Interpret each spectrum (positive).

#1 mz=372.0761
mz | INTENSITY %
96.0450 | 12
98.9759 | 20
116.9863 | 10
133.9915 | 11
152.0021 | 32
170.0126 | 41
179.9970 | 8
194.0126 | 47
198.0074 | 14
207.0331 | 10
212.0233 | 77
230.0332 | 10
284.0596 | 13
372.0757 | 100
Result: Likely calcium adduct ion: CaC17H18NO6+. RT 21.8 min.

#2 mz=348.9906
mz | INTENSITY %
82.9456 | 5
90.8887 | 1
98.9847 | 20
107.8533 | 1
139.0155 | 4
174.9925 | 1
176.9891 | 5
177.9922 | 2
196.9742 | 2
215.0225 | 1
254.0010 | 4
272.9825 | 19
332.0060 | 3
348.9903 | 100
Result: Composition C9H18Cl3NaO4P+; not identified further. RT 22.5 min.

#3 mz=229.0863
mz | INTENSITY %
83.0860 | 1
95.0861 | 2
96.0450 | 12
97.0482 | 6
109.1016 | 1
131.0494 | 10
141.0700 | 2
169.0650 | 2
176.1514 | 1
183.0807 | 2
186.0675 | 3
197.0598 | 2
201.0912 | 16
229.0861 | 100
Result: [M+H]+ of C14H12O3; best candidate, uncertain: Desmethoxyyangonin, COc1cc(C=Cc2ccccc2)oc(=O)c1. Likely class: Kavalactones. RT 21.8 min.
Candidates for C14H12O3 [M+H]+, with the chance of each: Desmethoxyyangonin, COc1cc(C=Cc2ccccc2)oc(=O)c1 (52%) | none of these (48%)
Peak formulas, by exact mass: 229.0861 C14H13O3+ (precursor) | 201.0912 C13H13O2+ (loss of CO) | 197.0598 C13H9O2+ (loss of CH4O) | 186.0675 C12H10O2+• | 183.0807 C13H11O+ (loss of CH2O2) | 169.0650 C12H9O+ (loss of C2H4O2) | 141.0700 C11H9+ (loss of C3H4O3) | 131.0494 C9H7O+ (loss of C5H6O2)

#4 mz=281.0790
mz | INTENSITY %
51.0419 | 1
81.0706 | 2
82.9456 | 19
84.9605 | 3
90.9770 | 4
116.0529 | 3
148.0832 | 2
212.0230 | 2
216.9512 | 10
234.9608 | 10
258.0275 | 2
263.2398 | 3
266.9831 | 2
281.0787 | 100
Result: Composition C15H14NaO4+; not identified further. This ion alone may not settle the call. RT 21.8 min.

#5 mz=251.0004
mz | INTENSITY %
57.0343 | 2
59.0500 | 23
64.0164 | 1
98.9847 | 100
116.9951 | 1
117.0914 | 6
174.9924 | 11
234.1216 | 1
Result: Reads as inorganic or metal-containing ion. RT 22.4 min.

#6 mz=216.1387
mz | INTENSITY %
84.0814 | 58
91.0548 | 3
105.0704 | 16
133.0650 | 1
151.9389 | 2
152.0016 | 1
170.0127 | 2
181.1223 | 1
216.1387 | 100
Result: C14H18NO+; most likely C14H17NO as [M+H]+. No structure assigned. RT 21.8 min.
Candidates for C14H17NO [M+H]+, with the chance of each: N-pent-4-ynyl-3-phenylpropanamide, C#CCCCNC(=O)CCc1ccccc1 (11%) | O=C(CCc1ccccc1)N1C=CCCC1 (in silico) (11%) | none of these (78%)
Peak formulas, by exact mass: 216.1387 C14H18NO+ (precursor) | 105.0704 C8H9+ | 91.0548 C7H7+ | 84.0814 C5H10N+

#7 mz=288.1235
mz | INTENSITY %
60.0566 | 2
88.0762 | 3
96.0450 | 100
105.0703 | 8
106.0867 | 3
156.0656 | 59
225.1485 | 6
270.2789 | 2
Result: Likely Pipermethystine, CC(=O)OC1C=CC(=O)N(C(=O)CCc2ccccc2)C1 (C16H17NO4, [M+H]+). RT 22.2 min.
Candidates for C16H17NO4 [M+H]+, with the chance of each: Pipermethystine, CC(=O)OC1C=CC(=O)N(C(=O)CCc2ccccc2)C1 (79%) | none of these (21%)
Peak formulas, by exact mass: 156.0656 C7H10NO3+ | 105.0703 C8H9+ | 96.0450 C5H6NO+

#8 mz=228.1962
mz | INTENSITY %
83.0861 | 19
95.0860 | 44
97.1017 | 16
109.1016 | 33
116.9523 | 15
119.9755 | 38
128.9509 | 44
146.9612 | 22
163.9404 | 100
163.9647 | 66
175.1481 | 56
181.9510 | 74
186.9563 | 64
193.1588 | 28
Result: Ion formula probably C13H26NO2+. Some main peaks are unassigned, so the spectrum may be mixed. RT 21.6 min.

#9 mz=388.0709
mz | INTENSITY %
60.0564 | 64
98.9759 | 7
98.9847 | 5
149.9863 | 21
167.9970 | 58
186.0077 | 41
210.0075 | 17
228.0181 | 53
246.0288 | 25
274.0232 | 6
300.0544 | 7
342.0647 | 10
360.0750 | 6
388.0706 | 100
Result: Reads as metal adduct ion. RT 22.5 min.

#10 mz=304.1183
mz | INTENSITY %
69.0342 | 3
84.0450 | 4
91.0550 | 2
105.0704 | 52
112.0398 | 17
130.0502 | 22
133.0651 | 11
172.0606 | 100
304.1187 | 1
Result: [M+H]+ of C16H17NO5; best candidate, uncertain: 3alpha,4alpha-Epoxy-5beta-pipermethystine, CC(=O)OC1CN(C(=O)CCc2ccccc2)C(=O)C2OC12. RT 22.4 min.
Candidates for C16H17NO5 [M+H]+, with the chance of each: 3alpha,4alpha-Epoxy-5beta-pipermethystine, CC(=O)OC1CN(C(=O)CCc2ccccc2)C(=O)C2OC12 (52%) | none of these (48%)
Peak formulas, by exact mass: 304.1187 C16H18NO5+ (precursor) | 172.0606 C7H10NO4+ | 133.0651 C9H9O+ | 130.0502 C5H8NO3+ | 112.0398 C5H6NO2+ | 105.0704 C8H9+

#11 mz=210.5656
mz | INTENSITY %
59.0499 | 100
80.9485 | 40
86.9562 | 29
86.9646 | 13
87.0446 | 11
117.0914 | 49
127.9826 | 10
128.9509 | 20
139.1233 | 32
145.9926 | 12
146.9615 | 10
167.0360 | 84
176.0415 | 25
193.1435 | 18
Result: No formula scored well. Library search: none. RT 21.9 min.

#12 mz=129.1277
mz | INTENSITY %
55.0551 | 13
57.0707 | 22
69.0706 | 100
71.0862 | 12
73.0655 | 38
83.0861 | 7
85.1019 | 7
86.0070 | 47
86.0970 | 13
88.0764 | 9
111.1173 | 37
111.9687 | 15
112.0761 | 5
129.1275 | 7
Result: Losses from the precursor: H2O to 111.1173, C4H8 to 73.0655. By mass alone: 111.1173 C8H15+, 86.0970 C5H12N+, 83.0861 C6H11+. No formula scored well. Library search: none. RT 22.5 min.

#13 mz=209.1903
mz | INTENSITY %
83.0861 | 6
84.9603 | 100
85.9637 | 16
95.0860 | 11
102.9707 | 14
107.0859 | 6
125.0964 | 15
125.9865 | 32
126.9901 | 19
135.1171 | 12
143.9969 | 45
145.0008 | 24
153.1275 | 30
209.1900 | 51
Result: Composition C14H25O+; not identified further. Some main peaks are unassigned, so the spectrum may be mixed. RT 22.6 min.

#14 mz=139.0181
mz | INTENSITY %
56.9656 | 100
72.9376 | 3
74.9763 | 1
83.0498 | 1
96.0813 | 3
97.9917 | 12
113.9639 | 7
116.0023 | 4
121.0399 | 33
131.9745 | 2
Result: Likely calcium adduct ion: CaC4H7N2O+. RT 22.8 min.

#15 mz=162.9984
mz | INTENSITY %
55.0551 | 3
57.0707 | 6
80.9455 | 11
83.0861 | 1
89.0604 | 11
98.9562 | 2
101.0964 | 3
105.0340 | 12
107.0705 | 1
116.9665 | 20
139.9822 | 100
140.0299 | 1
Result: Reads as inorganic or metal-containing ion. RT 21.6 min.

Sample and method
Organism or sample type: Piper methysticum
Mass spectrometer: Q Exactive
Material: stem
Strain: Issa
Project: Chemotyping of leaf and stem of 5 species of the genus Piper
